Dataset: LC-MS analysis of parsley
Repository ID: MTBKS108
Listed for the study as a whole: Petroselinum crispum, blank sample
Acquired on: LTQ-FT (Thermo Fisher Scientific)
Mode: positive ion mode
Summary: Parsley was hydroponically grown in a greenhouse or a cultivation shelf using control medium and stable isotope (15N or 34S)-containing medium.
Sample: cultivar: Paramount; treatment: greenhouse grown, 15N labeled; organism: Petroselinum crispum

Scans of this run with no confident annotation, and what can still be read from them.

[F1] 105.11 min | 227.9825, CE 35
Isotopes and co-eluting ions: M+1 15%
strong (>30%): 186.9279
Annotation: Likely inorganic or metal-containing ion. Estimated probability 0.65.

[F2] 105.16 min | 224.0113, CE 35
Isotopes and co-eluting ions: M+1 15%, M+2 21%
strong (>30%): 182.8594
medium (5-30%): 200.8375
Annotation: Likely inorganic or metal-containing ion. Estimated probability 0.65.

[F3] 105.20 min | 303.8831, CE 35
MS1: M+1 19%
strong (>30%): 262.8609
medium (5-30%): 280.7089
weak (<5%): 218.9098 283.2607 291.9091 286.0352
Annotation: Likely inorganic or metal-containing ion. Estimated probability 0.65.

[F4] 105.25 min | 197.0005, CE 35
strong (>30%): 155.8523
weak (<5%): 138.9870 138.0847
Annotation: Likely inorganic or metal-containing ion. Estimated probability 0.65.

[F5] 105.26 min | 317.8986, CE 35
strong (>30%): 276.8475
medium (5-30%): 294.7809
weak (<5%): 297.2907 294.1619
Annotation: Likely inorganic or metal-containing ion. Estimated probability 0.65.

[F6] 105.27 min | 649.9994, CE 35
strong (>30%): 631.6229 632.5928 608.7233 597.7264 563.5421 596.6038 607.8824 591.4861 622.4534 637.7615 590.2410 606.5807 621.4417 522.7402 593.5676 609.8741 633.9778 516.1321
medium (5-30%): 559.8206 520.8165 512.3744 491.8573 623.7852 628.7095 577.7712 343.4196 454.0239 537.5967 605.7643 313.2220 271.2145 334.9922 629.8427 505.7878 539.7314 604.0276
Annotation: Likely inorganic or metal-containing ion. Estimated probability 0.65.

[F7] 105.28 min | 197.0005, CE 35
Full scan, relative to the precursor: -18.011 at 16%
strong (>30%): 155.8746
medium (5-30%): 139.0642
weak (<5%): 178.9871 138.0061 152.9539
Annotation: Likely inorganic or metal-containing ion. Estimated probability 0.65.

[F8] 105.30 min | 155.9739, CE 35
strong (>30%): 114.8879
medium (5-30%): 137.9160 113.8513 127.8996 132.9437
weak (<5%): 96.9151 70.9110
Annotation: Likely inorganic or metal-containing ion. Estimated probability 0.65.

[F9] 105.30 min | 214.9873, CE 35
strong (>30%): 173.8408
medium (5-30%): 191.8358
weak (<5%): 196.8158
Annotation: Likely inorganic or metal-containing ion. Estimated probability 0.65. The spectrum may be mixed.

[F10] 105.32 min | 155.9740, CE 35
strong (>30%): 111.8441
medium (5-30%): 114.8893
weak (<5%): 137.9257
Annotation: Likely inorganic or metal-containing ion. Estimated probability 0.65. The spectrum may be mixed.

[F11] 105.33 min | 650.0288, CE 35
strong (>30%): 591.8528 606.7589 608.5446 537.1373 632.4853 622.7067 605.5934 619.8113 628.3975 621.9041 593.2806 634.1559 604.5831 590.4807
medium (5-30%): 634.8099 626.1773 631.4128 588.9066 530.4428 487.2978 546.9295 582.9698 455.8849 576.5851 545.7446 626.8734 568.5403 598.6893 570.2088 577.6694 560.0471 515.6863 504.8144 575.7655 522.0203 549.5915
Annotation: Likely inorganic or metal-containing ion. Estimated probability 0.65. The spectrum may be mixed.

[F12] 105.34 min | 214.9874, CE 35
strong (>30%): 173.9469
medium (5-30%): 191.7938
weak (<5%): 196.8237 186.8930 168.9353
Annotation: Likely inorganic or metal-containing ion. Estimated probability 0.65.

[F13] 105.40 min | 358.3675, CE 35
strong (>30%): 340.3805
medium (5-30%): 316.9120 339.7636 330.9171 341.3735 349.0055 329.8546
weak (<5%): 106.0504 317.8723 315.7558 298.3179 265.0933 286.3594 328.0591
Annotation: Tentative composition C22H48NO2+. Some main peaks are unassigned, so the spectrum may be mixed.
